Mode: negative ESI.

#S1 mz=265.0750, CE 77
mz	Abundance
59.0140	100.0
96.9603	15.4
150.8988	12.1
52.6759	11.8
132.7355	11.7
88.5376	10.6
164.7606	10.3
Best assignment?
Ion formula probably C10H17O6S-. tR 186 s.
Peak formulas, by exact mass: 96.9603 = HO4S-; 59.0140 = C2H3O2-

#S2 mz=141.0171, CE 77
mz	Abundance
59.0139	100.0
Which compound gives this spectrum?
Ion formula probably C4H6NaO4-. Another ion of the same compound would help confirm this. tR 186 s.
Peak formulas, by exact mass: 59.0139 = C2H3O2-

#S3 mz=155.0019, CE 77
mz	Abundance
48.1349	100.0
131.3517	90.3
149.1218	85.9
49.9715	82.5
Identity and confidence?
Ion formula probably C3H7O5S-. A better scan would help confirm this. Some main peaks are unassigned, so the spectrum may be mixed. tR 186 s.

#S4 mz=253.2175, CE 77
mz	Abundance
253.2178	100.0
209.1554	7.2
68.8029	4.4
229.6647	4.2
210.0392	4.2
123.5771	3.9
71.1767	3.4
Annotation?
The ion is C16H29O2-. A better scan would help confirm this. tR 187 s.

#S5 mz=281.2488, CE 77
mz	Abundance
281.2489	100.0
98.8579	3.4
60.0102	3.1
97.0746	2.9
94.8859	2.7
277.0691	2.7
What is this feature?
The ion is C18H33O2-. Possibly formed in the source. tR 187 s.

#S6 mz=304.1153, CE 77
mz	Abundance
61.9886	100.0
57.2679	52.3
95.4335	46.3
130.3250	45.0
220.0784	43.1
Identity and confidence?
Ion formula probably C11H18N3O7-. A better scan would help confirm this. Some main peaks are unassigned, so the spectrum may be mixed. tR 187 s.

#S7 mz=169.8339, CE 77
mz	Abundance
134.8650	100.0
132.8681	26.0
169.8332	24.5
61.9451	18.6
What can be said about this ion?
Likely inorganic or metal-containing ion. A better scan would help confirm this. tR 187 s.

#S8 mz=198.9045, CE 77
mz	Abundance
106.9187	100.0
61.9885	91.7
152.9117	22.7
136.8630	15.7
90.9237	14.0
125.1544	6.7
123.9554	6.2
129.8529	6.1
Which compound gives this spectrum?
Likely inorganic or metal-containing ion. tR 187 s.

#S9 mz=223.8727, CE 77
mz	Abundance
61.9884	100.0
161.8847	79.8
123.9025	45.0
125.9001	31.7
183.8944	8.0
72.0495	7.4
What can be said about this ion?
Likely inorganic or metal-containing ion. tR 188 s.

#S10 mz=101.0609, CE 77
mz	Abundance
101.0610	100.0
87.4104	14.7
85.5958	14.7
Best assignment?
Ion formula probably C5H9O2-. A better scan would help confirm this. tR 188 s.

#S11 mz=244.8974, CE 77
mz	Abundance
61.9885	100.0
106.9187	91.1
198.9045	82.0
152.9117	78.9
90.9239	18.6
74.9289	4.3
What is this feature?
Likely inorganic or metal-containing ion. tR 188 s.

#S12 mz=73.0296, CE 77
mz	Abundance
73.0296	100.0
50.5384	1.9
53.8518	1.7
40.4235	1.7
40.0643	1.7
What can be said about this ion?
The ion is C3H5O2-. A better scan would help confirm this. tR 189 s.

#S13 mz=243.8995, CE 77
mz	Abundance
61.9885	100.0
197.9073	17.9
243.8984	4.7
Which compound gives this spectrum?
Likely inorganic or metal-containing ion. A better scan would help confirm this. tR 189 s.

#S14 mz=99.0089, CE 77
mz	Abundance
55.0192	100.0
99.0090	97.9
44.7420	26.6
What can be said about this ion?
Ion C4H3O3-, likely [M-H]- of C4H4O3; structure open. A better scan would help confirm this. tR 189 s.
Possible structures for C4H4O3 [M-H]- (probability): 0.29 Succinic anhydride, O=C1CCC(=O)O1; 0.04 4-oxobut-3-enoic acid, O=C=CCC(=O)O; 0.04 3-methyloxirene-2-carboxylic acid, CC1=C(C(=O)O)O1; 0.03 2H-oxete-3-carboxylic acid, O=C(O)C1=COC1; 0.60 something else
Peak formulas, by exact mass: 99.0090 = C4H3O3- precursor; 55.0192 = C3H3O-

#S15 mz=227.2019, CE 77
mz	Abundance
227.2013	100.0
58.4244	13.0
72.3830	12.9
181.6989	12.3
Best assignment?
Ion formula probably C14H27O2-. A better scan would help confirm this. tR 189 s.

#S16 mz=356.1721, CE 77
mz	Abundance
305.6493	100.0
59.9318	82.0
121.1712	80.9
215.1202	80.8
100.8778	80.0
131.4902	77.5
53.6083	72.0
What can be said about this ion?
Ion formula probably C17H26NO7-. A better scan would help confirm this. Some main peaks are unassigned, so the spectrum may be mixed. tR 189 s.

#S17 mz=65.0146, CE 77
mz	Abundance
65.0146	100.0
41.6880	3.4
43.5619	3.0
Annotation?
Ion formula probably C3HN2-. A better scan would help confirm this. tR 189 s.

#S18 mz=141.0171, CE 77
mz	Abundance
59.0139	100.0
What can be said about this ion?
Ion formula probably C4H6NaO4-. Another ion of the same compound would help confirm this. tR 190 s.
Peak formulas, by exact mass: 59.0139 = C2H3O2-

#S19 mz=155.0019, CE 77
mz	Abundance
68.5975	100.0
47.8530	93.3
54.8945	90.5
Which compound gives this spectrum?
Ion formula probably C3H7O5S-. A better scan would help confirm this. Some main peaks are unassigned, so the spectrum may be mixed. tR 190 s.

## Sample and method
Instrument: Thermo Orbitrap Exploris 240
Run type: pooled QC
Sample metadata: material: Bacterial cells
Dataset: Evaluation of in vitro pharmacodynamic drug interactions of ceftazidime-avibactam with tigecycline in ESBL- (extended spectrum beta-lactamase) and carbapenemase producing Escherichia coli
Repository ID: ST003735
